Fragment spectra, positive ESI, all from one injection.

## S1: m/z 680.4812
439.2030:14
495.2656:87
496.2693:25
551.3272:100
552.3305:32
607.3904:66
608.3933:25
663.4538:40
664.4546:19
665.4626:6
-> Tentative composition C42H67NO4P+. Likely class: Organic phosphoric acids and derivatives. Confidence 0.86. It comes off at 13.3 min.
Fragment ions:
  439.2030: C26H32O4P+
  495.2656: C30H40O4P+
  551.3272: C34H48O4P+
  607.3904: C38H56O4P+
  663.4538: C42H64O4P+

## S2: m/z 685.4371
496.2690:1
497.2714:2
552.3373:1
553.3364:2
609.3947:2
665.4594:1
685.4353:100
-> Tentative composition C42H63NaO4P+. This ion alone may not settle the call. It comes off at 13.4 min.

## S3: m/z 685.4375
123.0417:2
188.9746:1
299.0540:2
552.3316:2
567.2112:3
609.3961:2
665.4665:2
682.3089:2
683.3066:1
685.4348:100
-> Tentative composition C42H63NaO4P+. This ion alone may not settle the call. It comes off at 12.7 min.

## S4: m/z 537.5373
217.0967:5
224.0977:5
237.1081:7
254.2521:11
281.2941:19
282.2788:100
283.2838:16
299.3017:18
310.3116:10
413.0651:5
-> Likely formula C34H68N2O2 ([M+H]+, ion C34H69N2O2+). Likely class: Fatty Acyls. Confidence 0.82. It comes off at 13.4 min.
Structure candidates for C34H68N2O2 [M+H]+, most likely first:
  N-[2-(hexadecanoylamino)ethyl]hexadecanamide, CCCCCCCCCCCCCCCC(=O)NCCNC(=O)CCCCCCCCCCCCCCC: 0.51
  something else: 0.49
Fragment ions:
  281.2941: C18H37N2+
  282.2788: C18H36NO+
  310.3116: C20H40NO+

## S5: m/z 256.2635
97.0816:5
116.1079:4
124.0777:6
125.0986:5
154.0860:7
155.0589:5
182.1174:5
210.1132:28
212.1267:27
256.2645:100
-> No formula scored well. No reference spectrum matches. It comes off at 12.7 min.

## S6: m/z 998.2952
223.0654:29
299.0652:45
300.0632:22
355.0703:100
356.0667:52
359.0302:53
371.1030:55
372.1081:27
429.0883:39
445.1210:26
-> Reads as siloxane background ion. Confidence 0.95. It comes off at 13.5 min.

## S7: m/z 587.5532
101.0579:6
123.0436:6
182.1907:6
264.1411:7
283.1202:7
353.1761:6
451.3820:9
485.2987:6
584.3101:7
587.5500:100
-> Tentative composition C36H72N2NaO2+. This ion alone may not settle the call. It comes off at 13.8 min.

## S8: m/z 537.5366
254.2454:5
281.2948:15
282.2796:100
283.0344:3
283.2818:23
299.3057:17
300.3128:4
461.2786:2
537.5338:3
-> Tentatively N-[2-(hexadecanoylamino)ethyl]hexadecanamide, CCCCCCCCCCCCCCCC(=O)NCCNC(=O)CCCCCCCCCCCCCCC or a related isomer (C34H68N2O2, [M+H]+). Likely class: Fatty Acyls. Confidence 0.66. It comes off at 12.2 min.
Structure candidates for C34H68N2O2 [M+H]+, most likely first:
  N-[2-(hexadecanoylamino)ethyl]hexadecanamide, CCCCCCCCCCCCCCCC(=O)NCCNC(=O)CCCCCCCCCCCCCCC: 0.66
  something else: 0.34
Fragment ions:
  254.2454: C16H32NO+
  281.2948: C18H37N2+
  282.2796: C18H36NO+
  299.3057: C18H39N2O+
  537.5338: C34H69N2O2+ (precursor)

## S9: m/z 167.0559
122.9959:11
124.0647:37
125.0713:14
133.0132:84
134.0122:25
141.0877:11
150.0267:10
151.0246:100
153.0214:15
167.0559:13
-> Likely formula C5H10O6 ([M+H]+, ion C5H11O6+). This scan alone may not settle the call. Confidence 0.73. It comes off at 9.1 min.
Fragment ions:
  133.0132: C4H5O5+
  151.0246: C4H7O6+
  167.0559: C5H11O6+ (precursor)

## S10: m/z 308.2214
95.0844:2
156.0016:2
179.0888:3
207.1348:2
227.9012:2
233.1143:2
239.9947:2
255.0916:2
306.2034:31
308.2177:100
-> Formula candidates: C18H30NO3+ 0.33. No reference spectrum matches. It comes off at 9.6 min.

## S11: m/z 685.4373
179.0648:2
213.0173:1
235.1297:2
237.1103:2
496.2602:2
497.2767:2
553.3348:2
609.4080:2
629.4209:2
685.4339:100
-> Tentative composition C42H63NaO4P+. This ion alone may not settle the call. It comes off at 13.3 min.

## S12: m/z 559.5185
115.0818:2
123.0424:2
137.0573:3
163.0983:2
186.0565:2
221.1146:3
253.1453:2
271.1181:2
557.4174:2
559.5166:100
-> Ion formula C34H68N2NaO2+; adduct and structure open. This ion alone may not settle the call. It comes off at 12.2 min.

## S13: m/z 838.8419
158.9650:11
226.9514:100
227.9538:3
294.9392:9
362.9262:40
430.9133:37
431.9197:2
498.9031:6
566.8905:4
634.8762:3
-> Probably not a sample metabolite as such: salt cluster ion, C12H8O20F6Na11+. Confidence 0.89. It comes off at 14.2 min.

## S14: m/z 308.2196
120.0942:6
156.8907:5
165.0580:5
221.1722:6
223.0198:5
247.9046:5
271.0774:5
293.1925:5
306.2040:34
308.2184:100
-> Formula candidates: C18H30NO3+ 0.12. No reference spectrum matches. It comes off at 9.5 min.

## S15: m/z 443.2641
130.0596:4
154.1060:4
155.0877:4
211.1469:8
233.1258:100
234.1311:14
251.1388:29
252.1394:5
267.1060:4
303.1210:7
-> Ion formula C22H36N4NaO4+; adduct and structure open. This scan alone may not settle the call. Confidence 0.92. It comes off at 8.9 min.

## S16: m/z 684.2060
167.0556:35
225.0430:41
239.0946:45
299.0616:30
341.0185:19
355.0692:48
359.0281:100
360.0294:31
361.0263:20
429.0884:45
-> Reads as siloxane background ion. Confidence 0.95. It comes off at 13.7 min.

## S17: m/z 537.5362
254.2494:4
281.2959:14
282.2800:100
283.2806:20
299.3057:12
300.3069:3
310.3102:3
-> Tentatively N-[2-(hexadecanoylamino)ethyl]hexadecanamide, CCCCCCCCCCCCCCCC(=O)NCCNC(=O)CCCCCCCCCCCCCCC or a related isomer (C34H68N2O2, [M+H]+). Likely class: Fatty Acyls. Confidence 0.68. It comes off at 12.3 min.
Structure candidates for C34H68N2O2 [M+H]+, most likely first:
  N-[2-(hexadecanoylamino)ethyl]hexadecanamide, CCCCCCCCCCCCCCCC(=O)NCCNC(=O)CCCCCCCCCCCCCCC: 0.68
  something else: 0.32
Fragment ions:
  281.2959: C18H37N2+
  282.2800: C18H36NO+
  299.3057: C18H39N2O+

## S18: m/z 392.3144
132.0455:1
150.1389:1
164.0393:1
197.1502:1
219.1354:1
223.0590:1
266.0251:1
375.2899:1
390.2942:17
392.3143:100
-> Tentative composition C22H43NNaO3+. This ion alone may not settle the call. It comes off at 11.0 min.

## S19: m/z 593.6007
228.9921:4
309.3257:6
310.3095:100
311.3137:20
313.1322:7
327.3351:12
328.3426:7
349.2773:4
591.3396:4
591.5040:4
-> Formula candidates: C38H77N2O2+ 0.20. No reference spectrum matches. It comes off at 13.6 min.

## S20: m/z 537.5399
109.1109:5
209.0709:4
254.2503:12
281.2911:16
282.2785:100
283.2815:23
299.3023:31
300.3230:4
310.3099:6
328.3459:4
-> Likely formula C34H68N2O2 ([M+H]+, ion C34H69N2O2+). Likely class: Fatty Acyls. Confidence 0.85. It comes off at 13.4 min.
Structure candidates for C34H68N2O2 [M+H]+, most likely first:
  N-[2-(hexadecanoylamino)ethyl]hexadecanamide, CCCCCCCCCCCCCCCC(=O)NCCNC(=O)CCCCCCCCCCCCCCC: 0.52
  something else: 0.48
Fragment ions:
  254.2503: C16H32NO+
  282.2785: C18H36NO+
  299.3023: C18H39N2O+
  310.3099: C20H40NO+

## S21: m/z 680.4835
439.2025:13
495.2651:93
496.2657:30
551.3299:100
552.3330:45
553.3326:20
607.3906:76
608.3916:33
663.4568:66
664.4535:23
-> Tentative composition C42H67NO4P+. Likely class: Organic phosphoric acids and derivatives. Confidence 0.86. It comes off at 13.3 min.
Fragment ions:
  439.2025: C26H32O4P+
  495.2651: C30H40O4P+
  551.3299: C34H48O4P+
  607.3906: C38H56O4P+
  663.4568: C42H64O4P+
  664.4535: C41H63NO4P+

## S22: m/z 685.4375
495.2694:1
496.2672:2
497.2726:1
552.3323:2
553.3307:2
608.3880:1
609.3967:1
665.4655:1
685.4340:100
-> Tentative composition C42H63NaO4P+. This ion alone may not settle the call. It comes off at 13.4 min.

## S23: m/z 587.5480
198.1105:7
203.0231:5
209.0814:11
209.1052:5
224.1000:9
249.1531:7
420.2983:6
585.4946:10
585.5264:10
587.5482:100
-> Tentative composition C36H72N2NaO2+. This ion alone may not settle the call. It comes off at 13.9 min.

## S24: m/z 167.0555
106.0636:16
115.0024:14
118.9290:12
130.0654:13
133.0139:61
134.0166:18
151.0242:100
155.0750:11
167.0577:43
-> Tentative composition C5H11O6+. Confidence 0.86. It comes off at 8.7 min.
Structure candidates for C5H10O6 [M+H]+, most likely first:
  Xylonic acid, O=C(O)C(O)C(O)C(O)CO: 0.21
  Xylan,Birch, OC1OC(O)C(O)C(O)C1O: 0.05
  something else: 0.74
Fragment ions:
  115.0024: C4H3O4+
  133.0139: C4H5O5+
  151.0242: C4H7O6+

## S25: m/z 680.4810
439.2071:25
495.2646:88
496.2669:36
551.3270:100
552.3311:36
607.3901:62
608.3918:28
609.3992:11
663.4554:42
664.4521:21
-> Tentative composition C42H67NO4P+. Likely class: Organic phosphoric acids and derivatives. Confidence 0.86. It comes off at 12.8 min.
Fragment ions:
  439.2071: C26H32O4P+
  495.2646: C30H40O4P+
  551.3270: C34H48O4P+
  607.3901: C38H56O4P+
  663.4554: C42H64O4P+
  664.4521: C41H63NO4P+

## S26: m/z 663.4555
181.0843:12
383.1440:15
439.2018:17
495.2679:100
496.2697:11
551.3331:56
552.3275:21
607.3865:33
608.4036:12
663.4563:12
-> [M+H]+ of C42H63O4P; best candidate, uncertain: Tris(2,4-di-tert-butylphenyl)phosphate, CC(C)(C)c1ccc(OP(=O)(Oc2ccc(C(C)(C)C)cc2C(C)(C)C)Oc2ccc(C(C)(C)C)cc2C(C)(C)C)c(C(C)(C)C)c1. Confidence 0.52. It comes off at 12.7 min.
Structure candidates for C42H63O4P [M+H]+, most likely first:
  Tris(2,4-di-tert-butylphenyl)phosphate, CC(C)(C)c1ccc(OP(=O)(Oc2ccc(C(C)(C)C)cc2C(C)(C)C)Oc2ccc(C(C)(C)C)cc2C(C)(C)C)c(C(C)(C)C)c1: 0.52
  tris(3,4-ditert-butylphenyl) phosphate, CC(C)(C)c1ccc(OP(=O)(Oc2ccc(C(C)(C)C)c(C(C)(C)C)c2)Oc2ccc(C(C)(C)C)c(C(C)(C)C)c2)cc1C(C)(C)C: 0.03
  tris(3,5-ditert-butylphenyl) phosphate, CC(C)(C)c1cc(OP(=O)(Oc2cc(C(C)(C)C)cc(C(C)(C)C)c2)Oc2cc(C(C)(C)C)cc(C(C)(C)C)c2)cc(C(C)(C)C)c1: 0.03
  tris(2,6-ditert-butylphenyl) phosphate, CC(C)(C)c1cccc(C(C)(C)C)c1OP(=O)(Oc1c(C(C)(C)C)cccc1C(C)(C)C)Oc1c(C(C)(C)C)cccc1C(C)(C)C: 0.03
  tris[3,5-di(butan-2-yl)phenyl] phosphate, CCC(C)c1cc(OP(=O)(Oc2cc(C(C)CC)cc(C(C)CC)c2)Oc2cc(C(C)CC)cc(C(C)CC)c2)cc(C(C)CC)c1: 0.03
  something else: 0.36
Fragment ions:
  383.1440: C22H24O4P+
  439.2018: C26H32O4P+
  495.2679: C30H40O4P+
  551.3331: C34H48O4P+
  607.3865: C38H56O4P+
  663.4563: C42H64O4P+ (precursor)

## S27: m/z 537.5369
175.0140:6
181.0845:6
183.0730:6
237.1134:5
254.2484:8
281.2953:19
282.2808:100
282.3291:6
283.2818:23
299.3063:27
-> Tentatively N-[2-(hexadecanoylamino)ethyl]hexadecanamide, CCCCCCCCCCCCCCCC(=O)NCCNC(=O)CCCCCCCCCCCCCCC or a related isomer (C34H68N2O2, [M+H]+). Likely class: Fatty Acyls. Confidence 0.63. It comes off at 13.5 min.
Structure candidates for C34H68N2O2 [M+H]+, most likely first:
  N-[2-(hexadecanoylamino)ethyl]hexadecanamide, CCCCCCCCCCCCCCCC(=O)NCCNC(=O)CCCCCCCCCCCCCCC: 0.63
  something else: 0.37
Fragment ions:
  254.2484: C16H32NO+
  281.2953: C18H37N2+
  282.2808: C18H36NO+
  299.3063: C18H39N2O+

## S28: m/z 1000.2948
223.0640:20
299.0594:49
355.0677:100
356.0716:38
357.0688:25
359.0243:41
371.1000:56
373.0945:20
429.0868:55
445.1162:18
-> Reads as siloxane background ion. Confidence 0.95. It comes off at 13.4 min.

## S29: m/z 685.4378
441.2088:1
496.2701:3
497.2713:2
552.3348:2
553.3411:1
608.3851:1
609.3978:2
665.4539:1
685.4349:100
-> Tentative composition C42H63NaO4P+. This ion alone may not settle the call. It comes off at 13.3 min.

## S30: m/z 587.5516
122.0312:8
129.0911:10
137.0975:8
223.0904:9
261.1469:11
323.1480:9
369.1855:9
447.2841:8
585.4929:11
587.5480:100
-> Ion formula C36H72N2NaO2+; adduct and structure open. This ion alone may not settle the call. It comes off at 13.6 min.

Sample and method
Study organism: Colostethus panamansis
MS platform: maXis
Extract: ethyl acetate
Setting: ventral skin
Medium: R2A broth
Data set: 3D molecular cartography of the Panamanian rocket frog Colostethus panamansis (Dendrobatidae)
